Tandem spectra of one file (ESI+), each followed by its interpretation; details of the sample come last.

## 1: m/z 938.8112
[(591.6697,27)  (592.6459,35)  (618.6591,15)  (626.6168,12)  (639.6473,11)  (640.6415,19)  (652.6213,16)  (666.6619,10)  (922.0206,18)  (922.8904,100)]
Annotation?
Tentative composition C60H108NO6+. A better scan would help confirm this. tR 71.0 min.

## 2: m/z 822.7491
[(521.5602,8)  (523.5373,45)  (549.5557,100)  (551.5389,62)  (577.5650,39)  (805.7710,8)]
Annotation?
Tentative composition C51H100NO6+. A better scan would help confirm this. tR 70.7 min.

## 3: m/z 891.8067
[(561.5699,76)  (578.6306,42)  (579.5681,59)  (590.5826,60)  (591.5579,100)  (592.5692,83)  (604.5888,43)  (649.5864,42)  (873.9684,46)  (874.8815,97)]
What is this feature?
Tentative composition C55H107N2O6+. This ion alone may not settle the call. tR 71.2 min.

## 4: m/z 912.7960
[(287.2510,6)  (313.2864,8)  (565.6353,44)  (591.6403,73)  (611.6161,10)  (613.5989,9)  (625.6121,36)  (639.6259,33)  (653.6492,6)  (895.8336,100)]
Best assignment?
Tentative composition C58H106NO6+. tR 70.9 min.

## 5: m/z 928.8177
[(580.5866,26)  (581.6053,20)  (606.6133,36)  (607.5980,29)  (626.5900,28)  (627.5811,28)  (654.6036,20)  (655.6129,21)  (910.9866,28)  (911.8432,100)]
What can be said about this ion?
Composition C59H108NO6+; not identified further. The selected precursor is its M+2 isotope peak. tR 71.3 min.

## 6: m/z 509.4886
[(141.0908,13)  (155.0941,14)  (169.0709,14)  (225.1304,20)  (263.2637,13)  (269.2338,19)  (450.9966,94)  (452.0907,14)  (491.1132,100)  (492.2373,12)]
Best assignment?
By mass alone: 141.0908 C8H13O2+. No confident formula. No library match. tR 71.1 min.

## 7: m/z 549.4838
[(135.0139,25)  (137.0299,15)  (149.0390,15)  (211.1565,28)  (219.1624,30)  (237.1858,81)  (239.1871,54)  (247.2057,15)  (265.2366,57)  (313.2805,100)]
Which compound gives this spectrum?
Composition C35H65O4+; not identified further. A better scan would help confirm this. tR 70.7 min.

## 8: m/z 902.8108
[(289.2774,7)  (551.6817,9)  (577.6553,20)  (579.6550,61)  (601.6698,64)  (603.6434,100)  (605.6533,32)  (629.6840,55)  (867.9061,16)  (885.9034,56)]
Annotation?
Composition C57H108NO6+; not identified further. tR 71.7 min.

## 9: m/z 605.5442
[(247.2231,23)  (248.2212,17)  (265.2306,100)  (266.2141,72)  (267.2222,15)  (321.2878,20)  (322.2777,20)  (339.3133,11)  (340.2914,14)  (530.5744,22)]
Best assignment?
Composition C39H73O4+; not identified further. A better scan would help confirm this. tR 71.3 min.

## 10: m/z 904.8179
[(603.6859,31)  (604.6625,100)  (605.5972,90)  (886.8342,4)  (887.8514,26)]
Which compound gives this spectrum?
Tentative composition C57H108NO6+. The selected precursor is its M+2 isotope peak. tR 71.3 min.

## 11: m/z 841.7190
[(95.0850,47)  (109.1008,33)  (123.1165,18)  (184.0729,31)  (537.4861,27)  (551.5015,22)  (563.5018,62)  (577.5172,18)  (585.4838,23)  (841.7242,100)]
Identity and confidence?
By mass alone: 123.1165 C9H15+, 109.1008 C8H13+, 95.0850 C7H11+. No confident formula. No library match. tR 71.0 min.

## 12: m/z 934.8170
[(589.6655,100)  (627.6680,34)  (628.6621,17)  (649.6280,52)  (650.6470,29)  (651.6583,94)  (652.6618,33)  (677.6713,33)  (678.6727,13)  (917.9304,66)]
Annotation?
Tentative composition C61H108NO5+. A better scan would help confirm this. tR 71.6 min.

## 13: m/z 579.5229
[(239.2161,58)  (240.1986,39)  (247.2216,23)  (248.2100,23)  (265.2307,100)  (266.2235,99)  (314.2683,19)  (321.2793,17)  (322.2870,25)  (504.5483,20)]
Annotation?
Tentative composition C37H69O4+. The selected precursor is its M+2 isotope peak. tR 71.3 min.

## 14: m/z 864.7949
[(537.6536,5)  (551.6565,7)  (563.7076,15)  (565.6586,100)  (577.6517,88)  (591.6444,88)[C41H83O+]  (605.6544,10)  (847.8566,11)]
What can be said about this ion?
Tentative composition C54H106NO6+. A better scan would help confirm this. Estimated probability 0.70. tR 71.5 min.

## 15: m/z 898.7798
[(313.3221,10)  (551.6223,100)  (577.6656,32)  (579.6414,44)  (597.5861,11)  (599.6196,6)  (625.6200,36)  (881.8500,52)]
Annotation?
Tentative composition C57H104NO6+. tR 70.8 min.

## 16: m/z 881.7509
[(577.5705,10)[C42H73+]  (579.6137,7)  (580.6031,9)  (581.5988,8)  (599.5731,100)  (603.5896,5)  (625.5924,49)[C43H77O2+]]
What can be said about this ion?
C55H102NaO6+; most likely C55H102O6 as [M+Na]+. No structure assigned. Likely class: Glycerolipids. A better scan would help confirm this. Estimated probability 0.90. tR 71.3 min.

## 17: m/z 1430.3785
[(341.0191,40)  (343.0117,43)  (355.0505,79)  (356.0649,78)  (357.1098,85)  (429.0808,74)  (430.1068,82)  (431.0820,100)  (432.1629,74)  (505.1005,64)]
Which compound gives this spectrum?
Likely siloxane background ion. A better scan would help confirm this. Estimated probability 0.93. tR 70.8 min.

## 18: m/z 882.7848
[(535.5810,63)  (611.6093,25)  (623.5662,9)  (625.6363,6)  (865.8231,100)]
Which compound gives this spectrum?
Tentative composition C57H104NO5+. A better scan would help confirm this. tR 71.0 min.

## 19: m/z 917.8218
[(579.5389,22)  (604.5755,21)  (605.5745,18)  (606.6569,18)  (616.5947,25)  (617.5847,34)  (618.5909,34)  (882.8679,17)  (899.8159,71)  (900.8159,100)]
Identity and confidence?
Tentative composition C57H109N2O6+. A better scan would help confirm this. tR 71.2 min.

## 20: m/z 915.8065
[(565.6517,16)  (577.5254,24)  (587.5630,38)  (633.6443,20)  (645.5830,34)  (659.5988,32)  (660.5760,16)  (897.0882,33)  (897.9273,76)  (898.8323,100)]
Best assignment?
Tentative composition C57H107N2O6+. This ion alone may not settle the call. tR 70.7 min.

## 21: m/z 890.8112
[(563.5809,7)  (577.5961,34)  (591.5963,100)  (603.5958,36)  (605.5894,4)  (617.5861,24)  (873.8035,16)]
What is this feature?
Tentative composition C56H108NO6+. A better scan would help confirm this. tR 71.5 min.

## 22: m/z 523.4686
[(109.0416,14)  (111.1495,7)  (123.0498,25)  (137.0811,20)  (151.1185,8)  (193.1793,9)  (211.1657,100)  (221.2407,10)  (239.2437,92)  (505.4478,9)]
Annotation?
Composition C33H63O4+; not identified further. A better scan would help confirm this. tR 70.7 min.

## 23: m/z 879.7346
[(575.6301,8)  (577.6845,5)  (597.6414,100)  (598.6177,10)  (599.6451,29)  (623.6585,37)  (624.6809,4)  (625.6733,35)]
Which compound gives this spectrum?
Composition C55H100NaO6+; not identified further. A better scan would help confirm this. tR 70.7 min.

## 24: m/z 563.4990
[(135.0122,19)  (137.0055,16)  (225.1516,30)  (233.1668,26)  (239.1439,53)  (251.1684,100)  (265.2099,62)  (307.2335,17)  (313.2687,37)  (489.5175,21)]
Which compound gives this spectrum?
Composition C36H67O4+; not identified further. A better scan would help confirm this. tR 70.9 min.

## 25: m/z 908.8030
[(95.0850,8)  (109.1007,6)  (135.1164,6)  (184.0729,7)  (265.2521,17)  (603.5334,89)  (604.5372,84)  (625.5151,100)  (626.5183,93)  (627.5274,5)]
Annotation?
By mass alone: 135.1164 C10H15+, 109.1007 C8H13+, 95.0850 C7H11+. No confident formula. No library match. tR 71.4 min.

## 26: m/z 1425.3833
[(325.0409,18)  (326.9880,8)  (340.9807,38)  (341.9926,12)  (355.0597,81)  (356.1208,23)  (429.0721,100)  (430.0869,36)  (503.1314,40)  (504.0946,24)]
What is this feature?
Likely siloxane background ion. A better scan would help confirm this. Estimated probability 0.93. tR 70.8 min.

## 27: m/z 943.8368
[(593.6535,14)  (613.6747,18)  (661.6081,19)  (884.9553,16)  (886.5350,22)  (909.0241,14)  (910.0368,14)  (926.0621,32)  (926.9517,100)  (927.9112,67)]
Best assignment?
Tentative composition C59H111N2O6+. This ion alone may not settle the call. tR 71.4 min.

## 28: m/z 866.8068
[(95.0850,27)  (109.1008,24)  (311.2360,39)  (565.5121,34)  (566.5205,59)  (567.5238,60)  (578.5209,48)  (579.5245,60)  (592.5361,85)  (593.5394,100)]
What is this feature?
By mass alone: 109.1008 C8H13+, 95.0850 C7H11+. No confident formula. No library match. tR 71.6 min.

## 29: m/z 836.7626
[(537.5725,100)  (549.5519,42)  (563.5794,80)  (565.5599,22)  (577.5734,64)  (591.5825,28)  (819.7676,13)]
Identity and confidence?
Tentative composition C52H102NO6+. A better scan would help confirm this. tR 70.7 min.

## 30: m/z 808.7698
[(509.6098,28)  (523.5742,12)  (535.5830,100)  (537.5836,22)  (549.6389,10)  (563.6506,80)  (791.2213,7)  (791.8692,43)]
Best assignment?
Tentative composition C51H102NO5+. tR 71.7 min.

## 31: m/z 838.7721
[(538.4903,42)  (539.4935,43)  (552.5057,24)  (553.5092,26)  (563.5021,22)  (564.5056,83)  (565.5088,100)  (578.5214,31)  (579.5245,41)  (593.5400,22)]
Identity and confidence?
No confident formula. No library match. tR 70.9 min.

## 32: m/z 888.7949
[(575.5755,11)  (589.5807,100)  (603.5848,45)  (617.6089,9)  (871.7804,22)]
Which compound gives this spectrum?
Tentative composition C56H106NO6+. A better scan would help confirm this. tR 70.9 min.

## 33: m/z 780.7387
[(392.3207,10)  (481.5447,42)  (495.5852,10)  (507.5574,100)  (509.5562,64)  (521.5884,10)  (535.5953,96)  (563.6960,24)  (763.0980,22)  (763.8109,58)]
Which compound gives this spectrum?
Tentative composition C49H98NO5+. tR 71.1 min.

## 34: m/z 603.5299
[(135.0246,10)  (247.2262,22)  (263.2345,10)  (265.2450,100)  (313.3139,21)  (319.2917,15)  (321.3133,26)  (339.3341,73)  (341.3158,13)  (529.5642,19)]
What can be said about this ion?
Composition C39H71O4+; not identified further. A better scan would help confirm this. tR 71.6 min.

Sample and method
Organism: Homo sapiens
Acquired on: LTQ Orbitrap Velos
Sample: material: Calu-3 2B4 cells; method: lipidomics, positive mode; treatment: MERS-CoV delta35 mutant infection; time: 3 hours
Dataset: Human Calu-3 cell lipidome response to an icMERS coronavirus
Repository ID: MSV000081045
